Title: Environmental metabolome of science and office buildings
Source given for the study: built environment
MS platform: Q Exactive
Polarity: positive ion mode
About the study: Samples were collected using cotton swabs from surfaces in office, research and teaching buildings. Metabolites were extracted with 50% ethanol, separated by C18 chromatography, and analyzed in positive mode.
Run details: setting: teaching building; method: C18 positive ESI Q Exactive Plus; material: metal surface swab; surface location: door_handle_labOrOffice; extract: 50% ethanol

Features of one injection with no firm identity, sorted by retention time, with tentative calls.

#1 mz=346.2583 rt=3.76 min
59.0493:100[C3H7O+] 293.2107:88[C18H29O3+ loss of 2 H2O + NH3] 99.0439:76[C5H7O2+] 275.1998:68[C18H27O2+ loss of H9NO3] 127.0752:67[C7H11O2+] 107.0853:67[C8H11+] 153.0907:61[C9H13O2+] 143.1065:59[C8H15O2+] 193.1586:55 125.0959:48[C8H13O+] 311.2211:45[C18H31O4+ loss of H2O + NH3] 175.1477:40[C13H19+] 211.1324:39 71.0491:38[C4H7O+] 93.0698:38[C7H9+] 257.1896:36[C18H25O+ loss of H11NO4] 155.1063:34[C9H15O2+] 147.1167:33[C11H15+] 293.1745:33 151.0388:32[C8H7O3+] 311.1846:31 109.0646:31[C7H9O+] 135.0802:30[C9H11O+] 95.0854:29[C7H11+] 127.1115:29[C8H15O+] 119.0853:28[C9H11+] 123.0802:27[C8H11O+] 171.1164:26[C13H15+]
Result: Ion C18H36NO5+, likely [M+NH4]+ of C18H32O5; structure open.

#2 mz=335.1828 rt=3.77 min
335.1821:100[precursor] 251.1249:4[C12H20NaO4+ loss of C5H8O] 99.0439:3[C5H7O2+] 109.0283:3[C6H5O2+] 317.1734:2 235.0935:2[C11H16NaO4+] 95.0490:1[C6H7O+] 277.1403:1[C14H22NaO4+ loss of C3H6O] 107.0854:1[C8H11+] 123.0802:1[C8H11O+] 109.0648:1[C7H9O+] 125.0958:1[C8H13O+] 71.0491:1[C4H7O+] 85.0647:1[C5H9O+] 149.0959:1[C10H13O+] 93.0698:1[C7H9+] 133.1010:1[C10H13+] 121.1011:1[C9H13+] 95.0853:1[C7H11+] 163.1114:1[C11H15O+] 119.0855:1[C9H11+] 121.0647:1[C8H9O+] 151.0752:1[C9H11O2+] 161.0954:1[C11H13O+] 81.0698:1[C6H9+] 179.1064:1[C11H15O2+] 135.0800:1[C9H11O+] 181.0493:1[C9H9O4+]
Result: Ion C17H28NaO5+, likely [M+Na]+ of C17H28O5; structure open.

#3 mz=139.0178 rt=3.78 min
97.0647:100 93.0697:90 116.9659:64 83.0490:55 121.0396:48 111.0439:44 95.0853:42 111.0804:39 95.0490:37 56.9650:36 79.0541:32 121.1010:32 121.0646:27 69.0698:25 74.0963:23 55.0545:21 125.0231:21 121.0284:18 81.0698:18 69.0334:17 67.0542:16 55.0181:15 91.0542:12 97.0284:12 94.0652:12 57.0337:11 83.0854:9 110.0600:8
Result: Fragments with one fitting formula: 57.0337 C3H5O+, 55.0545 C4H7+.

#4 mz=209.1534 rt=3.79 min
177.0543:100 99.0439:87[C5H7O2+] 149.0595:86 153.0907:65[C9H13O2+ loss of C4H8] 133.1010:63[C10H13+ loss of C3H8O2] 151.1115:61[C10H15O+ loss of C3H6O] 121.0646:56[C8H9O+ loss of C5H12O] 209.1532:55[precursor] 93.0697:53[C7H9+] 71.0491:52[C4H7O+] 191.1064:52 55.0181:51[C3H3O+] 109.1010:50[C8H13+] 99.0803:47[C6H11O+] 123.0802:47[C8H11O+ loss of C5H10O] 191.1427:43[C13H19O+ loss of H2O] 191.0700:39 173.1322:38[C13H17+ loss of 2 H2O] 109.0646:37[C7H9O+] 119.0854:34[C9H11+ loss of C4H10O2] 163.1114:34[C11H15O+ loss of C2H6O] 121.1010:32[C9H13+ loss of C4H8O2] 149.0958:30[C10H13O+ loss of C3H8O] 107.0854:29[C8H11+] 125.0596:28[C7H9O2+ loss of C6H12] 105.0698:27[C8H9+] 145.1009:27[C11H13+ loss of C2H8O2] 111.0803:26[C7H11O+ loss of C6H10O]
Result: Composition C13H21O2+; not identified further. May be an in-source fragment.

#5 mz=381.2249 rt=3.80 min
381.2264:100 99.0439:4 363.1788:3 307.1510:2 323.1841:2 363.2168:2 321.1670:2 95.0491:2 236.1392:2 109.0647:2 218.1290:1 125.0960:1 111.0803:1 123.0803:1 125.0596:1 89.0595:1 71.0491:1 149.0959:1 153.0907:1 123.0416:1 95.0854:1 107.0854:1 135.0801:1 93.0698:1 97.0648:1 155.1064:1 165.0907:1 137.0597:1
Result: Fragments with one fitting formula: 155.1064 C9H15O2+, 149.0959 C10H13O+, 137.0597 C8H9O2+, 135.0801 C9H11O+, 125.0960 C8H13O+, 125.0596 C7H9O2+, 123.0803 C8H11O+, 111.0803 C7H11O+, 109.0647 C7H9O+, 107.0854 C8H11+, 99.0439 C5H7O2+, 97.0648 C6H9O+, 95.0854 C7H11+, 95.0491 C6H7O+, 93.0698 C7H9+, 89.0595 C4H9O2+, 71.0491 C4H7O+. Often a marker: 89.0595 (polyethylene glycol unit); isomers are possible.

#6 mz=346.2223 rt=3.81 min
125.0960:100[C8H13O+] 143.1066:81[C8H15O2+] 59.0494:74[C3H7O+] 107.0854:68[C8H11+] 99.0440:47[C5H7O2+] 293.2109:39 71.0491:39[C4H7O+] 127.0752:32[C7H11O2+] 211.1328:31[C12H19O3+] 153.0909:30[C9H13O2+] 95.0854:30[C7H11+] 125.0596:28[C7H9O2+] 275.2002:24 97.1011:24[C7H13+] 81.0698:23[C6H9+] 85.0647:23[C5H9O+] 109.0647:22[C7H9O+] 93.0698:21[C7H9+] 293.1747:21[C17H25O4+ loss of 2 H2O + NH3] 123.0804:21[C8H11O+] 151.0754:20[C9H11O2+] 83.0855:19[C6H11+] 95.0490:19[C6H7O+] 311.1847:19[C17H27O5+ loss of H2O + NH3] 137.0597:18[C8H9O2+] 83.0491:17[C5H7O+] 147.1167:15[C11H15+] 155.1064:15[C9H15O2+]
Result: Ion C17H32NO6+, likely [M+NH4]+ of C17H28O6; structure open.

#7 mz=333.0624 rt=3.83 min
333.0623:100[precursor] 167.0701:12[C9H11O3+] 137.0596:12[C8H9O2+] 149.0596:8[C9H9O2+] 288.0991:4 99.0440:3[C5H7O2+] 109.0647:3[C7H9O+] 301.1064:2 275.1249:2 121.0645:2[C8H9O+] 107.0854:2[C8H11+] 123.0802:2[C8H11O+] 181.0857:2[C10H13O3+] 93.0698:2[C7H9+] 95.0855:2[C7H11+] 149.0960:2[C10H13O+] 315.1948:2 151.0752:2[C9H11O2+] 135.0805:2[C9H11O+] 125.0957:2[C8H13O+] 105.0696:2[C8H9+] 85.0648:2[C5H9O+] 183.1016:2[C11H14NNa+•] 81.0698:2[C6H9+] 95.0492:2[C6H7O+] 273.1109:2 71.0492:1[C4H7O+] 205.1218:1
Result: Likely Sulfadimethoxine, COc1cc(NS(=O)(=O)c2ccc(N)cc2)nc(OC)n1 (C12H14N4O4S, [M+Na]+). Class: Benzene and substituted derivatives. This ion alone may not settle the call.

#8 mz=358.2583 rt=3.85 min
102.0913:100[C5H12NO+] 358.2583:62[precursor] 123.1166:19[C9H15+] 83.0854:15[C6H11+] 175.0964:13[C8H15O4+] 111.0803:11[C7H11O+] 254.2110:10[C15H28NO2+] 111.0439:10[C6H7O2+] 101.0597:10[C5H9O2+] 213.1116:8[C11H17O4+] 129.0544:8[C6H9O3+] 81.0698:6[C6H9+] 99.0440:5[C5H7O2+] 62.0602:5[C2H8NO+] 101.0233:5[C4H5O3+] 55.0545:5[C4H7+] 95.0854:5[C7H11+] 181.0494:5[C9H9O4+] 153.0909:4[C9H13O2+] 157.0858:4[C8H13O3+] 71.0491:4[C4H7O+] 128.1069:4[C7H14NO+] 83.0491:4 147.0651:4 59.0494:3 84.0807:3 255.2139:3 109.0645:3
Result: Ion formula probably C19H36NO5+. A better scan would help confirm this.

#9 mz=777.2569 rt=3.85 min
181.0493:100[C9H9O4+] 417.1538:34[C22H25O8+] 167.0701:26[C9H11O3+] 233.0805:21[C13H13O4+] 182.0527:6 263.0913:6[C14H15O5+] 251.0909:6[C13H15O5+] 325.0913:5[C15H17O8+] 418.1564:5 235.0961:5[C13H15O4+] 435.1639:4[C22H27O9+] 221.0806:4[C12H13O4+] 199.0599:4[C9H11O5+] 81.0334:4[C5H5O+] 399.1436:4 155.0701:3 107.0490:3 343.1011:3 137.0595:3 387.1439:3 367.1165:2 140.0463:2 245.0807:2 205.0855:2 187.0749:2 168.0731:2 109.0283:2 234.0837:2
Result: Ion C37H45O18+, likely [M+H]+ of C37H44O18; structure open. Class: Lignan glycosides.

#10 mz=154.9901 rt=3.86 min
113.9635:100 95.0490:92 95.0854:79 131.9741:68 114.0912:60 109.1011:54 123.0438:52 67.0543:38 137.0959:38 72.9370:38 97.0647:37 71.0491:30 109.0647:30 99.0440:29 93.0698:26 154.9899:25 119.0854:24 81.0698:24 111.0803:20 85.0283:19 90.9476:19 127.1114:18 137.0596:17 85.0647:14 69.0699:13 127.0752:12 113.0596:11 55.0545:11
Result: Probably not a sample metabolite as such: iron adduct ion, FeC4H7N2O+. A better scan would help confirm this.

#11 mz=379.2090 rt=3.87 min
379.2105:100[precursor] 209.1167:8[C12H17O3+] 125.0959:4[C8H13O+] 321.1657:4[C16H26NaO5+ loss of C3H6O] 109.0646:4[C7H9O+] 107.0854:3[C8H11+] 99.0439:3[C5H7O2+] 361.1993:3[C19H30NaO5+ loss of H2O] 95.0853:3[C7H11+] 125.0596:3[C7H9O2+] 93.0698:3[C7H9+] 207.0649:3[C11H11O4+] 123.0804:3[C8H11O+] 181.0495:3[C9H9O4+] 121.1011:3[C9H13+] 59.0493:2[C3H7O+] 149.0957:2[C10H13O+] 95.0490:2[C6H7O+] 81.0698:2[C6H9+] 153.0910:2[C9H13O2+] 71.0490:2[C4H7O+] 165.0907:2[C10H13O2+] 97.0649:2[C6H9O+] 85.0646:2[C5H9O+] 127.1115:2[C8H15O+] 83.0489:2[C5H7O+] 111.0803:2[C7H11O+] 127.0753:2[C7H11O2+]
Result: Ion formula probably C19H32NaO6+. This ion alone may not settle the call.

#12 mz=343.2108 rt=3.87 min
181.0493:100[C9H9O4+] 163.0751:18[C10H11O2+] 59.0494:13[C3H7O+] 307.1895:11[C18H27O4+ loss of 2 H2O] 105.0334:8[C7H5O+] 99.0440:8[C5H7O2+] 182.0528:7 325.1999:6[C18H29O5+ loss of H2O] 325.0909:6 155.0702:6[C8H11O3+] 81.0334:5[C5H5O+] 163.1116:5[C11H15O+] 85.0283:5[C4H5O2+] 140.0467:5 111.0803:5[C7H11O+] 109.0646:5[C7H9O+] 69.0335:4[C4H5O+] 289.1790:4[C18H25O3+ loss of 3 H2O] 199.0598:4[C9H11O5+] 107.0855:4[C8H11+] 137.0597:4[C8H9O2+] 95.0490:4[C6H7O+] 109.0284:4[C6H5O2+] 95.0854:4[C7H11+] 71.0491:4 125.0958:4 209.1166:4 139.0752:4
Result: Ion C18H31O6+, likely [M+H]+ of C18H30O6; structure open.

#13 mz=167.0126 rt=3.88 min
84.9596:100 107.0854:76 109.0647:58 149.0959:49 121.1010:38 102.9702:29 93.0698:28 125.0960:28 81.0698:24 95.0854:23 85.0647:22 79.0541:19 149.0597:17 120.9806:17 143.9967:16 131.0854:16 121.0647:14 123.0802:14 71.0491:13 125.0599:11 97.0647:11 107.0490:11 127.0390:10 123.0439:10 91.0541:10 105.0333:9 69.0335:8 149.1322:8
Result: Likely inorganic or metal-containing ion. A better scan would help confirm this.

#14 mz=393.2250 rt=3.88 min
393.2246:100[precursor] 248.1390:14 149.0231:6[C8H5O3+] 375.2144:6 99.0439:5[C5H7O2+] 125.0960:5[C8H13O+] 251.1251:4 109.0647:3[C7H9O+] 107.0854:3[C8H11+] 150.0264:3 123.0803:3[C8H11O+] 95.0491:3[C6H7O+] 335.1823:3 181.0491:3[C9H9O4+] 149.0959:3[C10H13O+] 167.0699:2[C9H11O3+] 121.1010:2[C9H13+] 71.0491:2[C4H7O+] 331.1868:2 95.0854:2[C7H11+] 153.0907:2[C9H13O2+] 85.0647:2[C5H9O+] 135.0803:2[C9H11O+] 137.0596:2[C8H9O2+] 163.1112:2[C11H15O+] 93.0698:2[C7H9+] 127.1116:2[C8H15O+] 111.0802:2[C7H11O+]
Result: Ion formula probably C22H33O6+. A better scan would help confirm this.

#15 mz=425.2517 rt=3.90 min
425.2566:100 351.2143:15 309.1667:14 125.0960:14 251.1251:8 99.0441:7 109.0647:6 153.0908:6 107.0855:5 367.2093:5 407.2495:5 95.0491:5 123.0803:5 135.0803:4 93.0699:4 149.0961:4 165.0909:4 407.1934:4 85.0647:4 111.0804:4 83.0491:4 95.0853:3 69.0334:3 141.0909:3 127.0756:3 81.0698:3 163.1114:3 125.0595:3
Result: Fragments with one fitting formula: 163.1114 C11H15O+, 149.0961 C10H13O+, 141.0909 C8H13O2+, 135.0803 C9H11O+, 127.0756 C7H11O2+, 125.0960 C8H13O+, 125.0595 C7H9O2+, 123.0803 C8H11O+, 111.0804 C7H11O+, 109.0647 C7H9O+, 107.0855 C8H11+, 99.0441 C5H7O2+, 95.0853 C7H11+, 95.0491 C6H7O+, 93.0699 C7H9+, 85.0647 C5H9O+, 83.0491 C5H7O+, 81.0698 C6H9+, 69.0334 C4H5O+.

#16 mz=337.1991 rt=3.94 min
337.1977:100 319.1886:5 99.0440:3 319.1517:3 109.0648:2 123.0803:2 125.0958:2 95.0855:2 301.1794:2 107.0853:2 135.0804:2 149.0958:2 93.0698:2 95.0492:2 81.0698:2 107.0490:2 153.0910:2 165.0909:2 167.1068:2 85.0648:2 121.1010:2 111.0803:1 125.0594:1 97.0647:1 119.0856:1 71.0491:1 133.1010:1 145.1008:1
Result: Losses from the precursor: H2O to 319.1886. Fragments with one fitting formula: 167.1068 C10H15O2+, 153.0910 C9H13O2+, 149.0958 C10H13O+, 145.1008 C11H13+, 135.0804 C9H11O+, 133.1010 C10H13+, 125.0958 C8H13O+, 125.0594 C7H9O2+, 123.0803 C8H11O+, 121.1010 C9H13+, 119.0856 C9H11+, 111.0803 C7H11O+, 109.0648 C7H9O+, 107.0853 C8H11+, 107.0490 C7H7O+, 99.0440 C5H7O2+, 97.0647 C6H9O+, 95.0855 C7H11+, 95.0492 C6H7O+, 93.0698 C7H9+, 85.0648 C5H9O+, 81.0698 C6H9+, 71.0491 C4H7O+.

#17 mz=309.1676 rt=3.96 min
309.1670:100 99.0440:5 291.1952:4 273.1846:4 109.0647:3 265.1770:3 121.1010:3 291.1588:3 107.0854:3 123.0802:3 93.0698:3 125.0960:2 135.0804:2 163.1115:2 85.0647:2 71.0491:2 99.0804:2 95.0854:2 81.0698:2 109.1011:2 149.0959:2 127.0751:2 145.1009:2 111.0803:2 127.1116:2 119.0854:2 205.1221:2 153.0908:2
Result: Losses from the precursor: CO2 to 265.1770. Fragments with one fitting formula: 163.1115 C11H15O+, 149.0959 C10H13O+, 145.1009 C11H13+, 135.0804 C9H11O+, 127.1116 C8H15O+, 127.0751 C7H11O2+, 125.0960 C8H13O+, 123.0802 C8H11O+, 121.1010 C9H13+, 119.0854 C9H11+, 111.0803 C7H11O+, 109.1011 C8H13+, 109.0647 C7H9O+, 107.0854 C8H11+, 99.0804 C6H11O+, 99.0440 C5H7O2+, 95.0854 C7H11+, 93.0698 C7H9+, 85.0647 C5H9O+, 81.0698 C6H9+, 71.0491 C4H7O+.

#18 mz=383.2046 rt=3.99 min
383.2033:100[precursor] 123.0415:58[C5H8NaO2+] 251.1250:23[C12H20NaO4+] 99.0440:20[C5H7O2+] 167.0681:13[C7H12NaO3+] 365.1932:12[C18H30NaO6+ loss of H2O] 267.1200:10[C12H20NaO5+] 215.1271:8[C11H19O4+] 80.0232:7 123.0801:7[C8H11O+] 71.0491:7[C4H7O+] 225.1096:7[C10H18NaO4+] 95.0490:7[C6H7O+] 95.0854:6[C7H11+] 109.0647:6[C7H9O+] 135.0803:6[C9H11O+] 111.0803:6[C7H11O+] 101.0596:6[C5H9O2+] 311.1453:6[C14H24NaO6+ loss of C4H8O] 139.0752:6[C8H11O2+] 83.0490:6[C5H7O+] 107.0853:6[C8H11+] 97.0647:6[C6H9O+] 195.1006:6[C11H15O3+] 93.0697:6[C7H9+] 155.1063:5[C9H15O2+] 125.0958:5[C8H13O+] 165.0903:5[C10H13O2+]
Result: Ion formula probably C18H32NaO7+.

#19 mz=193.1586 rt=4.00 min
135.1166:100[C10H15+ loss of C3H6O] 193.1585:85[precursor] 161.0595:67 175.1479:47[C13H19+ loss of H2O] 119.0854:43[C9H11+ loss of C4H10O] 109.1011:40[C8H13+ loss of C5H8O] 133.1010:39[C10H13+ loss of C3H8O] 133.0647:38 105.0698:31[C8H9+ loss of C5H12O] 107.0854:28[C8H11+ loss of C5H10O] 95.0854:25[C7H11+ loss of C6H10O] 137.0959:19[C9H13O+ loss of C4H8] 121.1010:19[C9H13+ loss of C4H8O] 123.0803:17[C8H11O+ loss of C5H10] 135.0804:15[C9H11O+ loss of C4H10] 134.1044:13 93.0697:12[C7H9+] 149.1322:12[C11H17+ loss of C2H4O] 147.1166:11[C11H15+ loss of C2H6O] 81.0698:10[C6H9+] 109.0647:10[C7H9O+ loss of C6H12] 151.1115:10[C10H15O+ loss of C3H6] 175.1118:9 83.0490:9[C5H7O+] 69.0699:8[C5H9+] 151.1479:8[C11H19+ loss of C2H2O] 135.0439:7 162.0628:6
Result: Ion C13H21O+, likely [M+H]+ of C13H20O; structure open.
Structure candidates for C13H20O [M+H]+, most likely first: Ionone, CC(=O)C=CC1C(C)=CCCC1(C)C: 0.30 | pseudoionone, CC(=O)C=CC=C(C)CCC=C(C)C: 0.12 | other: 0.58
